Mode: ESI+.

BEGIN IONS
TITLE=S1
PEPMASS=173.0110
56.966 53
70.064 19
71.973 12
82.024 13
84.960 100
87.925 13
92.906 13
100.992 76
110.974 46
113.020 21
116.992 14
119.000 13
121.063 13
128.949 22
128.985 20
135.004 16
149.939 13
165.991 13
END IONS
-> Unassigned. Eluted at 0.9 min.

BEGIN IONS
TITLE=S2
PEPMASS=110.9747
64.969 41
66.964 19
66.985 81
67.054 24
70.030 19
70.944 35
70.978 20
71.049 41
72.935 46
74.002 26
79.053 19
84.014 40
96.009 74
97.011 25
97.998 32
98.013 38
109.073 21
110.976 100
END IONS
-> Tentative composition CH3O4S+. Some main peaks are unassigned, so the spectrum may be mixed. Eluted at 1.0 min.

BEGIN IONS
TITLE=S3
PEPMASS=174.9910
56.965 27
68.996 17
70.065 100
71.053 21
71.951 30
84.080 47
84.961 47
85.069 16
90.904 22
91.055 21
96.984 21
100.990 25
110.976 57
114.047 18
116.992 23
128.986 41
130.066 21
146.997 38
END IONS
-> Precursor loses CO to 146.997, CH2O2 to 128.986, C2H2O3 to 100.990. Eluted at 1.0 min.

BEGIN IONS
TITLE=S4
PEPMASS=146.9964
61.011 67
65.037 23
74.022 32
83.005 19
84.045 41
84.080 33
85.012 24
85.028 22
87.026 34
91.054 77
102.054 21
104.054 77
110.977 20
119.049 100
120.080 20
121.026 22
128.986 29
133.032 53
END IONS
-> Precursor loses H2O to 128.986. Eluted at 1.0 min.

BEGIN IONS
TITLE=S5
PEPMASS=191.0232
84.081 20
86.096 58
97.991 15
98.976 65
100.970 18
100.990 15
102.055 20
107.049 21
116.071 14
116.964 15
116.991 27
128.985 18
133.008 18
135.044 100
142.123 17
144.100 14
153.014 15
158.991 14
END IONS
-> By mass alone: 102.055 C4H8NO2+. Eluted at 1.0 min.

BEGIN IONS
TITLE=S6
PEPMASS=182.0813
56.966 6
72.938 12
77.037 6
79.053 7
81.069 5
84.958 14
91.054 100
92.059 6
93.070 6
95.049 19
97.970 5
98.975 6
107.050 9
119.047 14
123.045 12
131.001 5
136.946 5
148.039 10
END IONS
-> Ion C9H12NO3+, likely [M+H]+ of C9H11NO3; structure open. Estimated probability 0.79. Eluted at 1.0 min.
Annotated peaks: 148.039 = C8H6NO2+ loss of CH6O; 123.045 = C7H7O2+ loss of C2H5NO; 95.049 = C6H7O+ loss of C3H5NO2; 93.070 = C7H9+ loss of C2H3NO3; 91.054 = C7H7+ loss of C2H5NO3; 81.069 = C6H9+; 77.037 = C6H5+
Candidates for C9H11NO3 [M+H]+, with the chance of each: 0.26 Tyrosine, NC(Cc1ccc(O)cc1)C(=O)O; 0.74 other

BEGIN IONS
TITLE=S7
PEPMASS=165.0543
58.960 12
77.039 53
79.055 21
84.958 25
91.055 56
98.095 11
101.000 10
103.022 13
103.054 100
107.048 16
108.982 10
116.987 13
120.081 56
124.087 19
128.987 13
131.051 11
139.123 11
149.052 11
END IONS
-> Precursor loses C2H2O3 to 91.055. By mass alone: 103.054 C8H7+, 91.055 C7H7+, 79.055 C6H7+, 77.039 C6H5+. Possible markers: 91.055 (benzyl or tropylium). Eluted at 1.0 min.

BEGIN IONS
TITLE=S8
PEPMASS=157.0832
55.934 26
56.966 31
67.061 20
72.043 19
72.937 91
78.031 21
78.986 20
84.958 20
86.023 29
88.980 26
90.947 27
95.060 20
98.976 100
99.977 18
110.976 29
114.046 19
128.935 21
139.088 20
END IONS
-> By mass alone: 95.060 C5H7N2+, 86.023 C3H4NO2+. Eluted at 1.0 min.

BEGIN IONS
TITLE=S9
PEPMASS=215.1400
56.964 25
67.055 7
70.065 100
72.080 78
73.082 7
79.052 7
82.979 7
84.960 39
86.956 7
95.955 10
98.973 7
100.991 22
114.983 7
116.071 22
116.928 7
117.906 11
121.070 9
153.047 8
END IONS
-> Tentative composition C10H19N2O3+. Likely class: Carboxylic acids and derivatives. Estimated probability 0.63. Eluted at 1.0 min.
Annotated peaks: 116.071 = C5H10NO2+ loss of C5H9NO; 72.080 = C4H10N+; 70.065 = C4H8N+; 67.055 = C5H7+

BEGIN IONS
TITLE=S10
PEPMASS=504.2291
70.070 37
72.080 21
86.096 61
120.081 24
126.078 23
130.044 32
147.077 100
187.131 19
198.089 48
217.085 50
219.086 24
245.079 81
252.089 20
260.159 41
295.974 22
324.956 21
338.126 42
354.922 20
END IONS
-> By mass alone: 120.081 C8H10N+, 86.096 C5H12N+, 72.080 C4H10N+. Possible markers: 120.081 (phenylalanine immonium), 86.096 (leucine or isoleucine immonium). Eluted at 1.1 min.

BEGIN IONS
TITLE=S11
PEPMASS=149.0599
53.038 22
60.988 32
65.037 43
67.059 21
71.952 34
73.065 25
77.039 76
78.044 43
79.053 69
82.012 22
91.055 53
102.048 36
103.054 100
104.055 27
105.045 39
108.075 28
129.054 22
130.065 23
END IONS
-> Composition C9H9O2+; not identified further. Some main peaks are unassigned, so the spectrum may be mixed. Eluted at 1.1 min.

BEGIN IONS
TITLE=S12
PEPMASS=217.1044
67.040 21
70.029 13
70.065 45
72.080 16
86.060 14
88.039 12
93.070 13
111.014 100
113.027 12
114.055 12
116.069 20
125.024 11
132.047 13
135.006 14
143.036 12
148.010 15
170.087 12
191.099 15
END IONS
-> By mass alone: 93.070 C7H9+, 86.060 C4H8NO+, 72.080 C4H10N+, 70.065 C4H8N+, 70.029 C3H4NO+. Possible markers: 70.065 (proline immonium). Eluted at 1.1 min.

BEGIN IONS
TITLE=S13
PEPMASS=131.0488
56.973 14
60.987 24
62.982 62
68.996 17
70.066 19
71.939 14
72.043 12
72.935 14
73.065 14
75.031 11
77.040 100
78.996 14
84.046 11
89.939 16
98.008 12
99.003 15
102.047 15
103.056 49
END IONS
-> By mass alone: 77.040 C6H5+, 70.066 C4H8N+. Possible markers: 70.066 (proline immonium). Eluted at 1.1 min.

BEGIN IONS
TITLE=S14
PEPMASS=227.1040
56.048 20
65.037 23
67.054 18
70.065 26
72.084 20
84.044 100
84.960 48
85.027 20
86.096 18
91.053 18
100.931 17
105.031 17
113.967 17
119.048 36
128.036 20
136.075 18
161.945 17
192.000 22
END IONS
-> By mass alone: 86.096 C5H12N+, 70.065 C4H8N+, 67.054 C5H7+, 56.048 C3H6N+. Possible markers: 86.096 (leucine or isoleucine immonium), 70.065 (proline immonium). Eluted at 1.2 min.

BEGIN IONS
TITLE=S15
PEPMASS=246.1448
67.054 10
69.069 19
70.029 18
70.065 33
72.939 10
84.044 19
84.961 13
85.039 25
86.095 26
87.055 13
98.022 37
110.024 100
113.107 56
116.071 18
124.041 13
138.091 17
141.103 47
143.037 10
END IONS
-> Candidate ion formulas, none certain: C10H20N3O4+, score 0.28. By mass alone: 141.103 C7H13N2O+, 116.071 C5H10NO2+, 113.107 C6H13N2+, 110.024 C5H4NO2+, 87.055 C3H7N2O+, 86.095 C5H12N+, 85.039 C3H5N2O+, 84.044 C4H6NO+, 70.065 C4H8N+, 70.029 C3H4NO+, 69.069 C5H9+, 67.054 C5H7+. Possible markers: 86.095 (leucine or isoleucine immonium), 84.044 (glutamate or glutamine fragment), 70.065 (proline immonium). Eluted at 1.2 min.

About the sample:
Organism or sample type: Pseudomonas psychrophila
Method: Bruker Impact II qTOF, 100% methanol
Medium: 10% cheese curd agar
Strain: JB418
Extract: acetonitrile
Project: 20200311 Pseudomonas psychrophila sp JB418 MS2
Keywords: Pseudomonas psychrophila
